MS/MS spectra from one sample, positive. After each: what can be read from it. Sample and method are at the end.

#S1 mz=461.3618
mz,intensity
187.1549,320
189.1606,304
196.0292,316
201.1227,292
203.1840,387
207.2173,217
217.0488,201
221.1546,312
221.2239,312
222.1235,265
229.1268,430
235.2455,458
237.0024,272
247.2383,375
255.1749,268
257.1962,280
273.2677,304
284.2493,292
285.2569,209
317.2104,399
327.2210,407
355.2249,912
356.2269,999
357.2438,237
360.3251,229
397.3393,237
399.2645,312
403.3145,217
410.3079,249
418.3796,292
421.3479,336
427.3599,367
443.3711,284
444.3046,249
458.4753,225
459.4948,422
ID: Best ion formula, uncertain: C29H49O4+. Retention 8.5 min.

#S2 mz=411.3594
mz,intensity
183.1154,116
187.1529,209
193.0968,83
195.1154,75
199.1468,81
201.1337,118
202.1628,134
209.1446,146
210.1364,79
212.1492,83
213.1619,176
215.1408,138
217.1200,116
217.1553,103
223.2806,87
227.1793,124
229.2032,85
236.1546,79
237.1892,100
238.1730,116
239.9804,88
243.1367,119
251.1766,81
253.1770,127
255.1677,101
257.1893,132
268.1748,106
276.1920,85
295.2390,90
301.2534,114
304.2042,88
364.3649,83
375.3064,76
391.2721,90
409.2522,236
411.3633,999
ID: Best ion formula, uncertain: C29H47O+. This scan alone may not settle the call. Retention 8.0 min.

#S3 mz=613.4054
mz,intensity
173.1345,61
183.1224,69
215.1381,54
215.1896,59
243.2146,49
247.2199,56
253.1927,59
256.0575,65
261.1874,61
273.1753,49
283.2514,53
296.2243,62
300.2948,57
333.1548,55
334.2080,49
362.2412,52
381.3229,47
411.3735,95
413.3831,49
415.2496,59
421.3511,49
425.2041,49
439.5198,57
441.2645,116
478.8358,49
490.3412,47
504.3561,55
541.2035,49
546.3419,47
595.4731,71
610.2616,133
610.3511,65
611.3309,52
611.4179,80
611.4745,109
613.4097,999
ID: Best ion formula, uncertain: C35H58NaO7+. This ion alone may not settle the call. Retention 8.0 min.

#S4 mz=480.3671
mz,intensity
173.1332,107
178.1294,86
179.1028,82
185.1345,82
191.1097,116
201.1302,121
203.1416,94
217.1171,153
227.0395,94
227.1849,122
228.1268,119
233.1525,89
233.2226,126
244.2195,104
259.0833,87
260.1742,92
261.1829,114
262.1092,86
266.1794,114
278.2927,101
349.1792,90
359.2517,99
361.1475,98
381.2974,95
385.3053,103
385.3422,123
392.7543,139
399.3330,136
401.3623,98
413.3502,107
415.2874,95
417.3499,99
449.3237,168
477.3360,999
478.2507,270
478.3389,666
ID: Best ion formula, uncertain: C28H50NO5+. This ion alone may not settle the call. Some main peaks are unassigned, so the spectrum may be mixed. Retention 8.1 min.

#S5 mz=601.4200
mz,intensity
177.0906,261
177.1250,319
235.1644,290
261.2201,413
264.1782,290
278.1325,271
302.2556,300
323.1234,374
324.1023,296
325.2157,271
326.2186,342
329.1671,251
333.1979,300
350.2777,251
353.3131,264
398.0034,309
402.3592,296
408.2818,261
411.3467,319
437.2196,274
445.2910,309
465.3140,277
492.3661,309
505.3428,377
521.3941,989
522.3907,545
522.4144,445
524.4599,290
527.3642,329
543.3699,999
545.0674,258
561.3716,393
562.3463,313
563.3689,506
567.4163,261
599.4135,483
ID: Candidate ion formulas, none certain: C35H57N2O6+ 0.18. Retention 8.5 min.

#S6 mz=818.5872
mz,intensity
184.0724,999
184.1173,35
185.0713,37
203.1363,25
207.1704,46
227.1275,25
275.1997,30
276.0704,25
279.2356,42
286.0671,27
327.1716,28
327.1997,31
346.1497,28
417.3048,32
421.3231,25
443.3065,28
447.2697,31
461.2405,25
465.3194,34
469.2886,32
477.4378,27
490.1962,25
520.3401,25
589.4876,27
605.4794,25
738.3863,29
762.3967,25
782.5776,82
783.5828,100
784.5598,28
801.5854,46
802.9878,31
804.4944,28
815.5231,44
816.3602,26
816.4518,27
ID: A weak lead: PC 36:2;O2, C44H84NO10P, [M+H]+. This scan alone may not settle the call. Confidence 0.68. Retention 8.2 min.
Assigned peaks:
184.0724 = C5H15NO4P+

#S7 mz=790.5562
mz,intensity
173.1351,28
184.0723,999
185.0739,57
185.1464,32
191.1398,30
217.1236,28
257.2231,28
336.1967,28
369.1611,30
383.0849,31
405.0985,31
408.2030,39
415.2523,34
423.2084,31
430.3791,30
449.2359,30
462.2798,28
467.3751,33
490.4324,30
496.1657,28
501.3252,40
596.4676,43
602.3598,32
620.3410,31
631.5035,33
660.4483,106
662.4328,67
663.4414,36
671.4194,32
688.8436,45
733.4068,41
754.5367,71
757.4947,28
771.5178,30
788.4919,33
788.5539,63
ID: Best ion formula, uncertain: C42H81NO10P+. Likely class: Glycerophospholipids. Confidence 0.57. Retention 8.2 min.
Assigned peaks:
184.0723 = C5H15NO4P+
660.4483 = C39H65O6P+•
754.5367 = C42H77NO8P+ (2 H2O lost)

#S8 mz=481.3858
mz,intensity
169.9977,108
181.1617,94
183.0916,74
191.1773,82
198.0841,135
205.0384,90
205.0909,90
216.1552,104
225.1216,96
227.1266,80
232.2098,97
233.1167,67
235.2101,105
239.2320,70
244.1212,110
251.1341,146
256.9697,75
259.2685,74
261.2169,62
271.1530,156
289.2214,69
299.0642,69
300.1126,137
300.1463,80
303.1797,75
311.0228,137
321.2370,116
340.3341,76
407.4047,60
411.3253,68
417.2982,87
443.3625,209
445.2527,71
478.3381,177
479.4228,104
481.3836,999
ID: Best ion formula, uncertain: C27H54NaO5+. This ion alone may not settle the call. Retention 8.6 min.

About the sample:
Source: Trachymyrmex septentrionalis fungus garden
Acquired on: maXis
Study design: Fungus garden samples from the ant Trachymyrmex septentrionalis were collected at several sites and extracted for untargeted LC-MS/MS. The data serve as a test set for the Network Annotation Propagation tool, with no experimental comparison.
Extract: dichloromethane/methanol
Material: fungus garden
Method: C18 reversed phase, ESI, maXis Q-TOF
Data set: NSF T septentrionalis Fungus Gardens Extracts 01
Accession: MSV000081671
